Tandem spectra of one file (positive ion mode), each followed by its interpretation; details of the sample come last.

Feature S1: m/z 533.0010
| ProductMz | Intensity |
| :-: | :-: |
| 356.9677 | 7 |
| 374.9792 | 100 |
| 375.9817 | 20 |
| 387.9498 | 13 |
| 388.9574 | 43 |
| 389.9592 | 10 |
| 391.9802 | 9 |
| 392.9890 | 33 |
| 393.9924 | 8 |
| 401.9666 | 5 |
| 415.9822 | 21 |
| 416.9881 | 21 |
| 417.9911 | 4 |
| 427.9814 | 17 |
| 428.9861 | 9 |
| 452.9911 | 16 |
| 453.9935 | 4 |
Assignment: Reads as inorganic or metal-containing ion. Confidence 0.80. Eluted at 8.1 min.

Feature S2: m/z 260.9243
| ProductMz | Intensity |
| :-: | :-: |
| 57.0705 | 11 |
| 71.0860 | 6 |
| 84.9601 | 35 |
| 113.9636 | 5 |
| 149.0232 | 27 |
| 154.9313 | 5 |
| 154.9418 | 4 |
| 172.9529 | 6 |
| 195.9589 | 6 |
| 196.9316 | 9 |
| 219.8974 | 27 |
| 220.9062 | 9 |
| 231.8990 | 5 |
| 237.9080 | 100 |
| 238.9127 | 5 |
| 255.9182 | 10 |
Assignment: Reads as inorganic or metal-containing ion. Confidence 0.80. Eluted at 8.1 min.

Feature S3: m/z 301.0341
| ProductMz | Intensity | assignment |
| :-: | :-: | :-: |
| 56.9655 | 4 |  |
| 84.9601 | 7 |  |
| 97.0288 | 4 |  |
| 98.9756 | 6 |  |
| 107.0493 | 27 |  |
| 110.9756 | 5 |  |
| 144.9807 | 7 |  |
| 145.0646 | 4 |  |
| 151.0751 | 4 |  |
| 189.0908 | 8 |  |
| 197.8906 | 12 |  |
| 215.9010 | 5 |  |
| 217.0493 | 22 | C12H9O4+ loss of C3O3 |
| 219.8972 | 4 |  |
| 235.8698 | 4 |  |
| 236.8771 | 5 |  |
| 237.9079 | 14 |  |
| 245.0440 | 55 | C13H9O5+ loss of C2O2 |
| 246.0475 | 9 |  |
| 253.8800 | 25 |  |
| 254.8860 | 5 |  |
| 273.0388 | 89 | C14H9O6+ loss of CO |
| 274.0422 | 16 |  |
| 283.1323 | 21 |  |
| 284.1356 | 5 |  |
| 301.0338 | 100 | C15H9O7+ precursor |
Assignment: C15H9O7+; most likely C15H8O7 as [M+H]+. No structure assigned. Confidence 0.77. Eluted at 8.0 min.

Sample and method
Organism: Nelumbo nucifera
MS platform: Q Exactive
Study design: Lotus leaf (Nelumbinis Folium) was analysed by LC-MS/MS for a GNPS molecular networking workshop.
Material: leaf
Method: Q Exactive
Title: Workshop molecular network
